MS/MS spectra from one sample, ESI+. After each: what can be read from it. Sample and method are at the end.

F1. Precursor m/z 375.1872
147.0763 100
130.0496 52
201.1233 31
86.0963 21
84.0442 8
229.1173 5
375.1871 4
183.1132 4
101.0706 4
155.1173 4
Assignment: Fragment formulas: 147.0763 C5H11N2O3+, 130.0496 C5H8NO3+. Tentatively Leu-Asp-Gln, CC(C)CC(N)C(=O)NC(CC(=O)O)C(=O)NC(CCC(N)=O)C(=O)O or a related isomer (C15H26N4O7, [M+H]+). Eluted at 3.7 min.

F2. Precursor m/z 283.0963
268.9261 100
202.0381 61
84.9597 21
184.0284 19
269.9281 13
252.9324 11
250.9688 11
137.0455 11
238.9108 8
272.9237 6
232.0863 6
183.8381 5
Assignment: Reads as calcium adduct ion (CaC11H19N2O4+). A better scan would help confirm this. Eluted at 3.7 min.

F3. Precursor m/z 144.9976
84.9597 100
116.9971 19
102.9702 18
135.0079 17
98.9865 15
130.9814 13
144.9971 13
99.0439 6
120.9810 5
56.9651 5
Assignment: Likely inorganic or metal-containing ion. Eluted at 3.7 min.

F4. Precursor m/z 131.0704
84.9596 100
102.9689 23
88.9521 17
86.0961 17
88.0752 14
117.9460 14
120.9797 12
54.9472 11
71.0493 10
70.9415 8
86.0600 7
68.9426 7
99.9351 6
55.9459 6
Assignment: No confident formula. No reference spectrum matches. Eluted at 3.7 min.

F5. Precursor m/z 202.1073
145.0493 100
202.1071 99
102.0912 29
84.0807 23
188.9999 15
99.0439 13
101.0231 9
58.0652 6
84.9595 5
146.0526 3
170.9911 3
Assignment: Fragment formulas: 145.0493 C6H9O4+, 102.0912 C5H12NO+, 99.0439 C5H7O2+, 84.0807 C5H10N+. Tentative composition C9H16NO4+. Eluted at 3.7 min.

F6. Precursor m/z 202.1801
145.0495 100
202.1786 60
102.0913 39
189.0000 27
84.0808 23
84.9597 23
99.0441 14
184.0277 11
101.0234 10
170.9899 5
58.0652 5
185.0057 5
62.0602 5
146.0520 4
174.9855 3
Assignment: Ion formula C11H24NO2+; adduct and structure open. Eluted at 3.7 min.

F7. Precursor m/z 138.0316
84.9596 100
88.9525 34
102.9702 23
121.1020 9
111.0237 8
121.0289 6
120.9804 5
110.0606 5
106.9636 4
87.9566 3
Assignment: Reads as calcium adduct ion (CaCH10N2O3+). Eluted at 3.7 min.

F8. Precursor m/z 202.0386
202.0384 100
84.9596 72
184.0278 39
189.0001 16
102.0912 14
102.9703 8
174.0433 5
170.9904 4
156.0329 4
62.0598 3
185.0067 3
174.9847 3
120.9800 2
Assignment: Reads as calcium adduct ion (CaC6H12NO4+). Eluted at 3.7 min.

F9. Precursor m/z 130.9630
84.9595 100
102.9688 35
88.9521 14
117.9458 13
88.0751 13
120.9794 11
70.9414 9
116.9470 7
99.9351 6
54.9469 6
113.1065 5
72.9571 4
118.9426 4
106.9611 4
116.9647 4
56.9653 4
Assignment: Likely inorganic or metal-containing ion. Eluted at 3.7 min.

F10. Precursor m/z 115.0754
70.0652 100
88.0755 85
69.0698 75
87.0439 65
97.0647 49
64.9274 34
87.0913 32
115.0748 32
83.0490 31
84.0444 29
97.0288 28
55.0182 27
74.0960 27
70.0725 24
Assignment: Precursor loses H2O to 97.0647, C2H4 to 87.0439, CH4O to 83.0490, CH2O2 to 69.0698. No confident formula. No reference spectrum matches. Eluted at 3.7 min.

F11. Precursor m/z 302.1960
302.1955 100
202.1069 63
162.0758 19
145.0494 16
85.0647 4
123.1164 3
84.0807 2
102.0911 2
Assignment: Peaks explained: 202.1069 C9H16NO4+, 162.0758 C6H12NO4+. Likely CC1(C)CC(O)CC(C)(C)N1CCOC(=O)CCC(=O)O (C15H27NO5, [M+H]+). Eluted at 3.7 min.
Structure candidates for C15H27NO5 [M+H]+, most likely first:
- 73% CC1(C)CC(O)CC(C)(C)N1CCOC(=O)CCC(=O)O
- 27% not listed

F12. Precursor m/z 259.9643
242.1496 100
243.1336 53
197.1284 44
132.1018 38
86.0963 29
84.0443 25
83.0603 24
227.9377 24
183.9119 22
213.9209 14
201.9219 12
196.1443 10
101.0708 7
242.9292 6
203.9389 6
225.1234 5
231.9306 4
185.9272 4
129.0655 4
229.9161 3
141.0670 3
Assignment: Likely inorganic or metal-containing ion. A better scan would help confirm this. Eluted at 3.7 min.

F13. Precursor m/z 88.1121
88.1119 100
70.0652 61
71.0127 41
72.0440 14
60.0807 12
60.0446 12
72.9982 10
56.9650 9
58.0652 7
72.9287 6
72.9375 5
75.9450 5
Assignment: Precursor loses C2H4 to 60.0807. Likely formula C5H13N ([M+H]+, ion C5H14N+). Eluted at 3.7 min.

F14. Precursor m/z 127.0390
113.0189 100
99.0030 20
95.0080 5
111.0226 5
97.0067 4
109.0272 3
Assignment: Tentative composition C6H7O3+. Much of the strong signal is not assigned to this ion. Eluted at 3.7 min.

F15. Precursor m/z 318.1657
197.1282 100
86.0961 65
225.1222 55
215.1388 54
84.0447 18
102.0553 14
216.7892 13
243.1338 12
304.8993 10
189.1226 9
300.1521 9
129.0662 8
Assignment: Precursor loses C2H5NO2 to 243.1338. Tentatively Glu-Leu-Gly, CC(C)CC(NC(=O)C(N)CCC(=O)O)C(=O)NCC(=O)O or a related isomer (C13H23N3O6, [M+H]+). Likely class: Polypeptides. Eluted at 3.7 min.
Structure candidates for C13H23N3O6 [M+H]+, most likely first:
- 39% Glu-Leu-Gly, CC(C)CC(NC(=O)C(N)CCC(=O)O)C(=O)NCC(=O)O
- 61% not listed

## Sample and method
Organism: Mus musculus
Instrument: Q Exactive HF
Material: pancreatic islets
Project: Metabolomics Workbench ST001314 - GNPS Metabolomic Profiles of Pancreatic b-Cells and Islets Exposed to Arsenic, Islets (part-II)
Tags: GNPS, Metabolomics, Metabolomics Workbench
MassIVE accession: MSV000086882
